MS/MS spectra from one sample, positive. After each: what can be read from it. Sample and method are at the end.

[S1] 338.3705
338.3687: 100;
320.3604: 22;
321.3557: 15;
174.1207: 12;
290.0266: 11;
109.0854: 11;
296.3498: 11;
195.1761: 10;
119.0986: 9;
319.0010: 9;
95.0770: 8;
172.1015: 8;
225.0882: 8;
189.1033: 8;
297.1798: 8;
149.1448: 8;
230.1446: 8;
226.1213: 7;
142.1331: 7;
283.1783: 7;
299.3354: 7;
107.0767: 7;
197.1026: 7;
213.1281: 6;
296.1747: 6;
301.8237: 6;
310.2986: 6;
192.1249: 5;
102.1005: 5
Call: Precursor loses H2O to 320.3604. RT = 579 s

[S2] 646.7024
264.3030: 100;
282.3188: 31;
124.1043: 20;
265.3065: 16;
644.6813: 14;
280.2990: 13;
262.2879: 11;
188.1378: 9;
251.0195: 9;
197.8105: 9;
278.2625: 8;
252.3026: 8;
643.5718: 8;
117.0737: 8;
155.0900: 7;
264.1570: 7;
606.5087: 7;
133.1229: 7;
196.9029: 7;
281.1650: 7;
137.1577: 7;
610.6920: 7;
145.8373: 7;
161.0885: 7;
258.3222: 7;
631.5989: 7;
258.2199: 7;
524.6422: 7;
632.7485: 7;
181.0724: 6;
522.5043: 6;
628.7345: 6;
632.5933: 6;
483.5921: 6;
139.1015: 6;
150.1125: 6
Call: Fragments with one fitting formula: 150.1125 C6H16NO3+, 133.1229 C7H17O2+. RT = 602 s

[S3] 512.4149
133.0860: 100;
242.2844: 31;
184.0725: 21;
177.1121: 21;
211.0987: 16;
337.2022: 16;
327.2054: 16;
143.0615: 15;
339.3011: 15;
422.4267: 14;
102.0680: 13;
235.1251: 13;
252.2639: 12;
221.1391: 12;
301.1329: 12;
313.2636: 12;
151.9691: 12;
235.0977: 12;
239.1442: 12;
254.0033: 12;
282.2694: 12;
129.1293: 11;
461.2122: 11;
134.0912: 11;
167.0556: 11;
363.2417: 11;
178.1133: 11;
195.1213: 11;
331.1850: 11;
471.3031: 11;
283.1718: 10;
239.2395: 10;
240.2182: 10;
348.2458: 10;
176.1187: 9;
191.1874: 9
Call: Fragment formulas: 242.2844 C16H36N+, 221.1391 C10H21O5+, 177.1121 C8H17O4+, 133.0860 C6H13O3+. Best ion formula, uncertain: C26H58NO8+. RT = 388 s

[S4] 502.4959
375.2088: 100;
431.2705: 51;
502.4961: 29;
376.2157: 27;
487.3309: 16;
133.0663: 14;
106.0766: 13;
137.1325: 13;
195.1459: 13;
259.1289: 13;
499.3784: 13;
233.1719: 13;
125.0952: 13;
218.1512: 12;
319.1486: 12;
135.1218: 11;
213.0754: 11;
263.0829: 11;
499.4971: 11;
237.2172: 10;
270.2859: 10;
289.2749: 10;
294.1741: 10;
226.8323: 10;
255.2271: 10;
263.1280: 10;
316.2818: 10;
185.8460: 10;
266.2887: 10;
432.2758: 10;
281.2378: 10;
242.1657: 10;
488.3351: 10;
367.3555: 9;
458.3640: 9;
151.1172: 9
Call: Best ion formula, uncertain: C32H65NNaO+. This ion alone may not settle the call. Some main peaks are unassigned, so the spectrum may be mixed. RT = 549 s

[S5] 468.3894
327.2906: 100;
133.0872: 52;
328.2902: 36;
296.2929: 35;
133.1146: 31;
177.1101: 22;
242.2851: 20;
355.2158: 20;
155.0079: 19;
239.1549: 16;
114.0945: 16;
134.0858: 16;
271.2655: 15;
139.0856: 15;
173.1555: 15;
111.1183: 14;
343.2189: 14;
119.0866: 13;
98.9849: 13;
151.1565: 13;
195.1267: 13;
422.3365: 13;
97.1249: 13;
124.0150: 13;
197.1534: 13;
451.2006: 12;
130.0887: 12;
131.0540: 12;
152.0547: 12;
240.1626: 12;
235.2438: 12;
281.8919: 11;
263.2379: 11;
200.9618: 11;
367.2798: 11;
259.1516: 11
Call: Unknown. RT = 390 s

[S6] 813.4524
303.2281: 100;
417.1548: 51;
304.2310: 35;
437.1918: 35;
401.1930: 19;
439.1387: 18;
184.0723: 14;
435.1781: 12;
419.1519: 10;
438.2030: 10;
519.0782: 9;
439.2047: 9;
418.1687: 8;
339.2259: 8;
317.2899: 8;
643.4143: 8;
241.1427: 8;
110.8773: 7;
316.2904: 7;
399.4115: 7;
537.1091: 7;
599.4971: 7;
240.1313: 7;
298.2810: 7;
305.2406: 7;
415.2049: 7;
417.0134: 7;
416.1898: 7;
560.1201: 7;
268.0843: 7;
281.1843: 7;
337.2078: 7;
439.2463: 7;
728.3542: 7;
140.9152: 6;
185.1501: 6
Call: Best ion formula, uncertain: C45H61N6O8+. This ion alone may not settle the call. Confidence 0.59. RT = 321 s

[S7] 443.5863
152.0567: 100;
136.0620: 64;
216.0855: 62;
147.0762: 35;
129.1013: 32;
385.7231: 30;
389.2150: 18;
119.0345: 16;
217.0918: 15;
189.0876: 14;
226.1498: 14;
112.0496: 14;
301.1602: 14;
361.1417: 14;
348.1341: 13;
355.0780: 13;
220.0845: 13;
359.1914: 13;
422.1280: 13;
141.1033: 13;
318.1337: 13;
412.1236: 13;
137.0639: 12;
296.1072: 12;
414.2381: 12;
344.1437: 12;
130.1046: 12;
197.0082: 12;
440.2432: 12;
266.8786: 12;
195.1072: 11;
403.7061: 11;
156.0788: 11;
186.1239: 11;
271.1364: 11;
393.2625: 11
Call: Fragments with one fitting formula: 147.0762 C5H11N2O3+, 112.0496 C4H6N3O+. RT = 156 s

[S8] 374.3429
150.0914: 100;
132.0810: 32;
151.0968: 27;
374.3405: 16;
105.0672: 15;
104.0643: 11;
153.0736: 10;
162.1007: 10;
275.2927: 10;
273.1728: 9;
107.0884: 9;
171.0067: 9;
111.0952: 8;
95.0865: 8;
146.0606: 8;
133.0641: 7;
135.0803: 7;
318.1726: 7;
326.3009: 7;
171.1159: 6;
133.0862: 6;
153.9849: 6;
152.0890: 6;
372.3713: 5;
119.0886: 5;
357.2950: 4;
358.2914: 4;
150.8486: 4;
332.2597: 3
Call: Best ion formula, uncertain: C25H44NO+. A better scan would help confirm this. Confidence 0.75. RT = 555 s

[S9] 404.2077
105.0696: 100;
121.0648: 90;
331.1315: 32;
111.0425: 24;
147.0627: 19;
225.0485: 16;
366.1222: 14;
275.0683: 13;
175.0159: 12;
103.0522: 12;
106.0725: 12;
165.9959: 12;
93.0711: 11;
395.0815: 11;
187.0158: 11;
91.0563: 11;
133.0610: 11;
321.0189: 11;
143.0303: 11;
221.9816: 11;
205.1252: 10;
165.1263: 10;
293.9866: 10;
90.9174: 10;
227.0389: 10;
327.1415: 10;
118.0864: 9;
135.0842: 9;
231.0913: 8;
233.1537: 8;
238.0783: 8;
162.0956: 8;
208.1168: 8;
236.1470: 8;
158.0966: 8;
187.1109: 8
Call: Fragments with one fitting formula: 158.0966 C11H12N+, 118.0864 C5H12NO2+, 105.0696 C8H9+. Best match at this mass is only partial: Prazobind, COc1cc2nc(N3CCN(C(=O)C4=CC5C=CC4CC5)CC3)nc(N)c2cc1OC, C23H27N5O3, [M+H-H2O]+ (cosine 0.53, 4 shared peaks). RT = 310 s

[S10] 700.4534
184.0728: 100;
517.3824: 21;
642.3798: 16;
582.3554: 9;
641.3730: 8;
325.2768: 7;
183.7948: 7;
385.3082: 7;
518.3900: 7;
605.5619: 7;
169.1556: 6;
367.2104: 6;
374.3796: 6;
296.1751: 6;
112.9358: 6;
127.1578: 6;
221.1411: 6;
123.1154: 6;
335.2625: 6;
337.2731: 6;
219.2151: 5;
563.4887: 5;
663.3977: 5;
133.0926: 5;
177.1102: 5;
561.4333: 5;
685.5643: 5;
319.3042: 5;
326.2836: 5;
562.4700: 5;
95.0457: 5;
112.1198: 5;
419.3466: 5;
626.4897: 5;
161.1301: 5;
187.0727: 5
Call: Fragments: 642.3798 C33H57NO9P+, 582.3554 C31H53NO7P+, 385.3082 C26H41O2+, 184.0728 C5H15NO4P+. Probably PS O-31:4, C37H66NO9P, as [M+H]+. Confidence 0.72. RT = 494 s

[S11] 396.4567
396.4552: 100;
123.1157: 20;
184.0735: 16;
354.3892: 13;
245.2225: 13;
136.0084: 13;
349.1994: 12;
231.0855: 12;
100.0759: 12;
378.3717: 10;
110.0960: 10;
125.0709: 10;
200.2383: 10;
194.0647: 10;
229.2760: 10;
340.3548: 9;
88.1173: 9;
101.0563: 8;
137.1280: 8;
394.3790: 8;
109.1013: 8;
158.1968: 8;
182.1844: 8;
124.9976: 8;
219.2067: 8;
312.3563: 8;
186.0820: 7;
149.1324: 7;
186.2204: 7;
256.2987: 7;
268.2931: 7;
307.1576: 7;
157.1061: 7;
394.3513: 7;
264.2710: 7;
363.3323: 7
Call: Fragments with one fitting formula: 149.1324 C11H17+, 110.0960 C7H12N+, 109.1013 C8H13+, 100.0759 C5H10NO+. RT = 562 s

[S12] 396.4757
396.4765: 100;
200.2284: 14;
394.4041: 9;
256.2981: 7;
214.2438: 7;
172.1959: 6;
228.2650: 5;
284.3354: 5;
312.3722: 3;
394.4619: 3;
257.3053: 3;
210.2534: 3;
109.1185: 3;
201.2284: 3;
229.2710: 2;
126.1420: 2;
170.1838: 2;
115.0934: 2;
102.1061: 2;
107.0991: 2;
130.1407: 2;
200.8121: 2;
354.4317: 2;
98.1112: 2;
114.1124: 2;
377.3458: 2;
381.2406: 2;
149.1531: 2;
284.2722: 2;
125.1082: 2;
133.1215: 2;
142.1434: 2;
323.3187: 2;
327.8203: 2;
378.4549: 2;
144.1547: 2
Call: Fragments with one fitting formula: 133.1215 C7H17O2+, 125.1082 C7H13N2+. RT = 612 s

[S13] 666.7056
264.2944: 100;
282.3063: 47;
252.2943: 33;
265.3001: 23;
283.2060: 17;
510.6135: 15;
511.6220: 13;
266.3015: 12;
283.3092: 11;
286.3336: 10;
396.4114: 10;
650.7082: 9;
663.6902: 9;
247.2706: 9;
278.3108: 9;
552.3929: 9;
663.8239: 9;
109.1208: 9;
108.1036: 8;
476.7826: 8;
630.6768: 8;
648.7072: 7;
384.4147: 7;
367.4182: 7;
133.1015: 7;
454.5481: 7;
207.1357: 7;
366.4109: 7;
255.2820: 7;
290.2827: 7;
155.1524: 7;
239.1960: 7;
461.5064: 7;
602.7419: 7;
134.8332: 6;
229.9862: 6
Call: Fragments with one fitting formula: 133.1015 C10H13+. RT = 672 s

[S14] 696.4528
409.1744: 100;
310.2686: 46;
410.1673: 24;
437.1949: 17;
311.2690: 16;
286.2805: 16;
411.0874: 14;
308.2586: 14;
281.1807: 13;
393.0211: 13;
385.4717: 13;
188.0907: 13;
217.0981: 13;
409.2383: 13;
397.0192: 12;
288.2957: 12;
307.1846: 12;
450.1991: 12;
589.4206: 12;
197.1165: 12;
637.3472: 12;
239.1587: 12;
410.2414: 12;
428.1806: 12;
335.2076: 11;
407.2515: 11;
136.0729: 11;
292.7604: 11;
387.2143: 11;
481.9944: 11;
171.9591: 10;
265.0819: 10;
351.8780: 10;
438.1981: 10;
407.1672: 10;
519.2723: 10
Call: Tentatively the lipid PC 28:2 (C36H68NO8P, [M+Na]+). This ion alone may not settle the call. Confidence 0.55. RT = 331 s

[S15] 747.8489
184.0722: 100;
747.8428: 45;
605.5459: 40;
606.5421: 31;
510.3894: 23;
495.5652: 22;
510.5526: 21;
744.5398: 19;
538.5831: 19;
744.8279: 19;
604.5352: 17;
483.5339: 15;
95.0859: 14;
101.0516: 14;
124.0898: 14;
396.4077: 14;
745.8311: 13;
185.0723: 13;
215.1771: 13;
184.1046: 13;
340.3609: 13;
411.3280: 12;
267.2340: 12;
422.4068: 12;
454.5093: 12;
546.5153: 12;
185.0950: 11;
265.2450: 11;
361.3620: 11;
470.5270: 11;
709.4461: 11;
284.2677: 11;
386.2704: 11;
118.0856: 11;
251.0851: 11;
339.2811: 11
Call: Fragments with one fitting formula: 118.0856 C5H12NO2+, 95.0859 C7H11+. RT = 603 s

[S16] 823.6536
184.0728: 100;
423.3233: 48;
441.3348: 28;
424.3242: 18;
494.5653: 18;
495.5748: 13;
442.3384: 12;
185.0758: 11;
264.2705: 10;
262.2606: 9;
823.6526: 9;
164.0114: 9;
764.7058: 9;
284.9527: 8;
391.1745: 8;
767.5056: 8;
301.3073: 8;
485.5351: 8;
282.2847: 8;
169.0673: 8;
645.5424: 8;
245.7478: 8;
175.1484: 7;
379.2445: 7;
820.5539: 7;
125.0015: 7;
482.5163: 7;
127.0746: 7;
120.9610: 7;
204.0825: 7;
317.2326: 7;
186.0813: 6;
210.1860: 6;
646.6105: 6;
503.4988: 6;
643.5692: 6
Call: Peaks explained: 494.5653 C34H72N+, 184.0728 C5H15NO4P+, 175.1484 C13H19+, 164.0114 C4H7NO4P+. Tentatively the lipid PS O-38:0 (C44H88NO9P, [M+NH4]+). Confidence 0.58. RT = 526 s

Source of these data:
Organism listed for the study: Pseudomonas aeruginosa group
Mass spectrometer: maXis
Study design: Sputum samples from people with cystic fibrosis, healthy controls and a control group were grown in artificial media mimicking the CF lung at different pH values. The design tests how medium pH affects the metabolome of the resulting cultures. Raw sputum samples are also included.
Material: sputum culture in artificial CF medium
Setting: pH 7
Dataset: WinCF pH Experiments
Accession: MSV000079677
